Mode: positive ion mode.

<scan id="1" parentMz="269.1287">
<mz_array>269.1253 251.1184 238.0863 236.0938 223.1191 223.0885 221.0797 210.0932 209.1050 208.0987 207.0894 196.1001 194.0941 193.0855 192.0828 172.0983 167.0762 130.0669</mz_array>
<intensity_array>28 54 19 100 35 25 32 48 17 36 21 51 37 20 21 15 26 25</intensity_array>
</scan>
Tentative composition C16H17N2O2+. This scan alone may not settle the call. Eluted at 153 s.

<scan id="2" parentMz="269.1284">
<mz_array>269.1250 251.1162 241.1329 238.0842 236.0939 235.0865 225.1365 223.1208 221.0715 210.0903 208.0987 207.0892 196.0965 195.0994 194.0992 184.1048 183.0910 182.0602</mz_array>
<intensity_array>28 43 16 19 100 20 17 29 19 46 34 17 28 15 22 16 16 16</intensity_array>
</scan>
The ion is C16H17N2O2+. This scan alone may not settle the call. Eluted at 155 s.

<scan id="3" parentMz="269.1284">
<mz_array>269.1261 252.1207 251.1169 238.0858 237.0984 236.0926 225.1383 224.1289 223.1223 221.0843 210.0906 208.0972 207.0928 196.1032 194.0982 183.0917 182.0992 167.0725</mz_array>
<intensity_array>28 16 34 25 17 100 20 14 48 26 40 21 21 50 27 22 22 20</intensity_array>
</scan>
The ion is C16H17N2O2+. This scan alone may not settle the call. Eluted at 156 s.

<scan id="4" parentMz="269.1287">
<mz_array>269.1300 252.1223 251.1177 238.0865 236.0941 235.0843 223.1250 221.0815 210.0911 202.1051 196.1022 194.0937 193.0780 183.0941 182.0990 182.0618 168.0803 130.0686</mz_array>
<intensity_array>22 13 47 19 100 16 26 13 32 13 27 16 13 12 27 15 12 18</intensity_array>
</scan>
Tentative composition C16H17N2O2+. This scan alone may not settle the call. Eluted at 158 s.

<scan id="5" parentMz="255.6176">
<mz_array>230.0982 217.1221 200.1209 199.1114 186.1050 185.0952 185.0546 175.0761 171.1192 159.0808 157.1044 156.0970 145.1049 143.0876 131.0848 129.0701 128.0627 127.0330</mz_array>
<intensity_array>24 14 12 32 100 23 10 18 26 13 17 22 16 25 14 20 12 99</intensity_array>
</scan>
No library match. No formula scored well. Eluted at 161 s.

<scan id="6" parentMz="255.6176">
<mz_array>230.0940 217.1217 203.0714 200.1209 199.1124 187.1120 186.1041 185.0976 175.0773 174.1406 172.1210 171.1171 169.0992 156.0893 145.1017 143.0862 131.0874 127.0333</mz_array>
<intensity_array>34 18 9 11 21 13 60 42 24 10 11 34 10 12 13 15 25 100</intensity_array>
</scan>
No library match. No formula scored well. Eluted at 162 s.

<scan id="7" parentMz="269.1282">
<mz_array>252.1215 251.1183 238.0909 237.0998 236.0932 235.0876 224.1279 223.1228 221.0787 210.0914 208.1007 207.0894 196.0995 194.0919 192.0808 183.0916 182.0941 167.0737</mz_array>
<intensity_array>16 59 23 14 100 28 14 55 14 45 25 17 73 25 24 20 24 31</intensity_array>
<annotation>"" "C16H15N2O+" "" "" "" "C15H11N2O+" "" "C15H15N2+" "" "C14H12NO+" "C14H12N2+•" "" "C13H12N2+•" "" "C14H10N+" "C12H11N2+" "" "C12H9N+•"</annotation>
</scan>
Likely formula C16H16N2O2 ([M+H]+, ion C16H17N2O2+). (p = 0.97). Eluted at 166 s.
Structure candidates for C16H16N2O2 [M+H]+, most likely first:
- Rugulovasine B, CNC1Cc2c[nH]c3cccc(c23)C12C=C(C)C(=O)O2, p=29%
- CC1=CC2(O)c3cccc4[nH]cc(c34)CC2N(C)C1=O, p=8%
- not listed, p=63%

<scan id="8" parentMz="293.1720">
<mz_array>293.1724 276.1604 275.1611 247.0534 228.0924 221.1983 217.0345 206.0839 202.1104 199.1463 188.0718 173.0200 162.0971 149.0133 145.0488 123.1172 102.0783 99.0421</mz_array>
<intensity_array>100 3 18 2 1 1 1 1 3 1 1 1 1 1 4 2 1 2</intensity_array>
<annotation>"C15H26NaO4+ precursor" "" "C15H24NaO3+" "" "" "" "" "" "" "" "" "" "" "" "C6H9O4+" "C9H15+" "" "C3H8NaO2+"</annotation>
</scan>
Likely formula C15H26O4 ([M+Na]+, ion C15H26NaO4+). (p = 0.71). Eluted at 167 s.

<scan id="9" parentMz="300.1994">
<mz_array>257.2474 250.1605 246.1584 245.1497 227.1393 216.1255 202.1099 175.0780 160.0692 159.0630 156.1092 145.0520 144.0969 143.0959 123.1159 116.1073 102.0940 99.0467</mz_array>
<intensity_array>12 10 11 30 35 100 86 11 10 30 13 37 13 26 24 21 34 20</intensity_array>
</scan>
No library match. No formula scored well. By mass alone: 116.1073 C6H14NO+. Eluted at 169 s.

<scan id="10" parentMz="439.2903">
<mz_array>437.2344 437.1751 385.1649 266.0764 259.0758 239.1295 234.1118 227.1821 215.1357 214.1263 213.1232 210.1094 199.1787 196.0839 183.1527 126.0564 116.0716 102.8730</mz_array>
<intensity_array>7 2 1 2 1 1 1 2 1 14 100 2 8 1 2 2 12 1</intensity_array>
<annotation>"" "" "" "" "" "" "" "" "" "" "C10H17N2O3+" "" "" "" "" "" "C5H10NO2+" ""</annotation>
</scan>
Tentatively CCC(C)C(N)C(=O)NC(CC(C)C)C(=O)N1CCCC1C(=O)N1CCCC1C(=O)O or a related isomer (C22H38N4O5, [M+H]+). Likely class: Polypeptides. (p = 0.51). Eluted at 169 s.
Structure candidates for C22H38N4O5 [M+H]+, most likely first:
- CCC(C)C(N)C(=O)NC(CC(C)C)C(=O)N1CCCC1C(=O)N1CCCC1C(=O)O, p=15%
- CCC(C)C(NC(=O)C(N)CC(C)C)C(=O)N1CCCC1C(=O)N1CCCC1C(=O)O (in silico), p=6%
- CC(C)CC(N)C(=O)NC(CC(C)C)C(=O)N1CCCC1C(=O)N1CCCC1C(=O)O (in silico), p=5%
- CCC(C)C(N)C(=O)NC(C(=O)N1CCCC1C(=O)N1CCCC1C(=O)O)C(C)CC (in silico), p=4%
- not listed, p=70%

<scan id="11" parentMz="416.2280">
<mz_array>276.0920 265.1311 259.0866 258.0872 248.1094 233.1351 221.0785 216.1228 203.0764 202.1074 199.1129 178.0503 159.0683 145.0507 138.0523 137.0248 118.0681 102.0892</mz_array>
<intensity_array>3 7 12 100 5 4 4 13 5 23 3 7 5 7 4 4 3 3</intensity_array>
<annotation>"" "" "" "C13H12N3O3+" "" "" "" "C10H18NO4+" "" "C9H16NO4+" "" "C9H8NO3+" "" "" "" "" "" ""</annotation>
</scan>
Tentative composition C21H30N5O4+. (p = 0.58). Eluted at 173 s.

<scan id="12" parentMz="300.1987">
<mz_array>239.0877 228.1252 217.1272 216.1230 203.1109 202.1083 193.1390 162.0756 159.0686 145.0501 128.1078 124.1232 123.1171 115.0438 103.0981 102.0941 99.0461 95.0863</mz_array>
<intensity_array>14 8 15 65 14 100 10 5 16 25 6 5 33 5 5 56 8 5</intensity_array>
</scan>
Likely magnesium adduct ion: MgC12H31NO4Na+. (p = 0.56). Eluted at 176 s.

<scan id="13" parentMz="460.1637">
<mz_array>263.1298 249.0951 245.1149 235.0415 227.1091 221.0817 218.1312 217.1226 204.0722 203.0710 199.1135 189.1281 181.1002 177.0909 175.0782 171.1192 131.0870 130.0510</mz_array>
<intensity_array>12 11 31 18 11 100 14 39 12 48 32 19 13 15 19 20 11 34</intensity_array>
<annotation>"C18H17NO+•" "C14H17O2S+" "" "" "C12H19O2S+" "C12H13O4+" "C14H18O2+•" "C14H17O2+" "" "C12H11O3+" "" "C13H17O+" "" "C11H13O2+" "C8H15O2S+" "" "" "C5H8NO3+"</annotation>
</scan>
Tentative composition C20H30NO9S+. (p = 0.51). Eluted at 180 s.

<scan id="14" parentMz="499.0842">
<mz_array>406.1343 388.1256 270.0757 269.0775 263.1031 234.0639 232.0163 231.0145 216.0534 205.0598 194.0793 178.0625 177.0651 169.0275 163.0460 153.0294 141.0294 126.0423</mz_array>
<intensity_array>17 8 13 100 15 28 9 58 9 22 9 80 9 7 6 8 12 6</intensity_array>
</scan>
Likely calcium adduct ion: CaC16H24N2O12Na+. (p = 0.50). Eluted at 181 s.

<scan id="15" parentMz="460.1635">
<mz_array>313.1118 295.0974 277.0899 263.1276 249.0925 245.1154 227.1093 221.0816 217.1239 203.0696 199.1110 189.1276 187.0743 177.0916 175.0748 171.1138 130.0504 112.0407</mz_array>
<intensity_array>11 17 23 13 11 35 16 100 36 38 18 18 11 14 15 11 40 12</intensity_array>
<annotation>"C15H21O5S+" "C18H15O4+" "C15H17O3S+" "C15H19O4+" "C17H13O2+" "" "C12H19O2S+" "C12H13O4+" "C14H17O2+" "C12H11O3+" "C14H15O+" "C13H17O+" "" "C11H13O2+" "C11H11O2+" "" "C5H8NO3+" ""</annotation>
</scan>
Tentative composition C20H30NO9S+. (p = 0.51). Eluted at 181 s.

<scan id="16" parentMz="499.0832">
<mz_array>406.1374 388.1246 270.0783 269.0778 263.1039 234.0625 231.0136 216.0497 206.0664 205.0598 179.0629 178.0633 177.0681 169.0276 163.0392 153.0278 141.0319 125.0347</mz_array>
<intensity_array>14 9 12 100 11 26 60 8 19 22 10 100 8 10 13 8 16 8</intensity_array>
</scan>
Likely calcium adduct ion: CaC16H24N2O12Na+. (p = 0.50). Eluted at 182 s.

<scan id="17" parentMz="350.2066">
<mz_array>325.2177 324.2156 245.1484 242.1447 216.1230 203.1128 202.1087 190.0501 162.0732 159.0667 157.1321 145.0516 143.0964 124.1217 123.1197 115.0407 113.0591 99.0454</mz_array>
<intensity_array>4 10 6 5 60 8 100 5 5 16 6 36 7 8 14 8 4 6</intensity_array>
<annotation>"" "" "" "" "C10H18NO4+" "" "C9H16NO4+" "C10H8NO3+" "" "" "" "C9H7NO+•" "" "" "" "" "" ""</annotation>
</scan>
Tentative composition C18H28N3O4+. This scan alone may not settle the call. (p = 0.76). Eluted at 184 s.

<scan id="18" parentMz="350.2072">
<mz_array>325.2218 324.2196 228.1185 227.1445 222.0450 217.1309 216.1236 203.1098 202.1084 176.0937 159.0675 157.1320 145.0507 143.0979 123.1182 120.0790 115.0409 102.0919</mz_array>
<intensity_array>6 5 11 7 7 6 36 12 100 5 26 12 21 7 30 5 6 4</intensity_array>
<annotation>"" "" "" "C16H19O+" "" "" "C10H18NO4+" "" "C9H16NO4+" "" "C10H9NO+•" "" "C6H9O4+" "" "" "" "" "C5H12NO+"</annotation>
</scan>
Tentative composition C18H28N3O4+. This scan alone may not settle the call. (p = 0.76). Eluted at 185 s.

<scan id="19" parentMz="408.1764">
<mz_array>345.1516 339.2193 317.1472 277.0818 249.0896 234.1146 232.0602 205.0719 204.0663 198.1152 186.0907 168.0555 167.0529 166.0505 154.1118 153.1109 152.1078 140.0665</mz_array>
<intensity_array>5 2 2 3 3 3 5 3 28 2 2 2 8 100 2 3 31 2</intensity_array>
<annotation>"" "" "" "" "" "" "C12H10NO4+" "" "C11H10NO3+" "" "" "" "" "C8H8NO3+" "" "" "C9H14NO+" ""</annotation>
</scan>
Tentative composition C19H26N3O7+. (p = 0.60). Eluted at 186 s.

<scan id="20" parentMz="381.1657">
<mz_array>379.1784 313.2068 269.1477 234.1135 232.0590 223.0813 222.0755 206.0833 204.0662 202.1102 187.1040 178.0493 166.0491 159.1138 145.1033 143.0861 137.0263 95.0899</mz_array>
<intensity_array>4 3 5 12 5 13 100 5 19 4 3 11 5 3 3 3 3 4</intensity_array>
<annotation>"" "" "" "C13H16NO3+" "" "" "C11H12NO4+" "" "C11H10NO3+" "" "" "C9H8NO3+" "" "" "" "" "" ""</annotation>
</scan>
Likely formula C18H24N2O7 ([M+H]+, ion C18H25N2O7+). (p = 0.76). Eluted at 194 s.

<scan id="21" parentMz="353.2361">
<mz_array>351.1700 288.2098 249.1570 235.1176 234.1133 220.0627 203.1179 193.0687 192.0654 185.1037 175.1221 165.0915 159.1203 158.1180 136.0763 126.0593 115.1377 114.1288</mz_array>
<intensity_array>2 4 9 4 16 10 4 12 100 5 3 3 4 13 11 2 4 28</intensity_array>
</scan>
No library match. No formula scored well. By mass alone: 136.0763 C8H10NO+, 114.1288 C7H16N+. Eluted at 195 s.

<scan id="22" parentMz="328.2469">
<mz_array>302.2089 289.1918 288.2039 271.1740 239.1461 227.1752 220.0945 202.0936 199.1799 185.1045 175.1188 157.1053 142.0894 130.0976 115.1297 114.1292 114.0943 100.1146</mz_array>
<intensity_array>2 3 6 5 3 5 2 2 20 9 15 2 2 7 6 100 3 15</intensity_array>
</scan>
Tentative composition C18H34NO4+. This scan alone may not settle the call. Much of the strong signal is not assigned to this ion. Eluted at 197 s.

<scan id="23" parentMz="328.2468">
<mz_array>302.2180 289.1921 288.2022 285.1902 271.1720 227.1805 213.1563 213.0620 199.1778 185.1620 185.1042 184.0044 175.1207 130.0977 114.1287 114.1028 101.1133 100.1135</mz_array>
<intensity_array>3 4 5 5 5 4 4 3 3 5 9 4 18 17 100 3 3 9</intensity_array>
<annotation>"" "" "" "" "" "C17H23+" "" "" "" "" "" "" "" "" "C7H16N+" "" "" ""</annotation>
</scan>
Tentative composition C18H34NO4+. This scan alone may not settle the call. (p = 0.80). Eluted at 199 s.

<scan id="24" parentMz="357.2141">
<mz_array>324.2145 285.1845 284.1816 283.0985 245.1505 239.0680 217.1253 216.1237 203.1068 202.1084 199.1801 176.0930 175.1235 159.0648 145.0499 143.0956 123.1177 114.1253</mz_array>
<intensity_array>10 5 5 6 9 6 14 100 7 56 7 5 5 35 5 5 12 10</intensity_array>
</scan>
Likely magnesium adduct ion: MgC17H34N2O2Cl+. (p = 0.51). Eluted at 199 s.

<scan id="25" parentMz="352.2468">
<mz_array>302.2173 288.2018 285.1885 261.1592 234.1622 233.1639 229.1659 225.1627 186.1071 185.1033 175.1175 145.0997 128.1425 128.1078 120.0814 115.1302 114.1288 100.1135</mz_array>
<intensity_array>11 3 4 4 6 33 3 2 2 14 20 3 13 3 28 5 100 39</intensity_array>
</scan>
Tentative composition C20H34NO4+. This scan alone may not settle the call. (p = 0.68). Eluted at 208 s.

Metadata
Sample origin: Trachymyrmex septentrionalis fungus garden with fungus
Instrument: maXis
Run details: method: C18 reverse phase, ESI positive, maXis Q-TOF; material: fungus garden; strain: JKS1884; extract: dichloromethane-methanol 2:1
Project: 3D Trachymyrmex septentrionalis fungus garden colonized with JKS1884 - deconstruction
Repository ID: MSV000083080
